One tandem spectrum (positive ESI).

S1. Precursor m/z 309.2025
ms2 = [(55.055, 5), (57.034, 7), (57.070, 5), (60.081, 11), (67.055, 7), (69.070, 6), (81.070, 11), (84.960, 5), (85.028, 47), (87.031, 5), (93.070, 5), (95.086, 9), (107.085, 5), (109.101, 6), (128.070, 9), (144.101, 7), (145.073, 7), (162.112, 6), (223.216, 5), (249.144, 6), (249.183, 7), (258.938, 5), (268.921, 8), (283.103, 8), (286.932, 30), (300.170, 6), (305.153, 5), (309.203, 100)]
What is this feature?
C16H30NaO4+; most likely C16H30O4 as [M+Na]+. No structure assigned. A better scan would help confirm this. (p = 0.74). Observed at 4.8 min.
Peak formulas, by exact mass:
  55.055: C4H7+
  57.034: C3H5O+
  57.070: C4H9+
  67.055: C5H7+
  69.070: C5H9+
  81.070: C6H9+
  85.028: C4H5O2+
  93.070: C7H9+
  95.086: C7H11+
  107.085: C8H11+
  109.101: C8H13+
  249.183: C14H26NaO2+ loss of C2H4O2
  309.203: C16H30NaO4+ (precursor)

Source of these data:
Organism: Homo sapiens
MS platform: Q Exactive
Study design: Untargeted metabolomics of stool from healthy participants, part of a study of eating behavior development.
Clinical group: healthy
Material: stool
Extract: ethanol-water (9:1)
Method: C18 RP-UHPLC, Q Exactive, positive mode
Project: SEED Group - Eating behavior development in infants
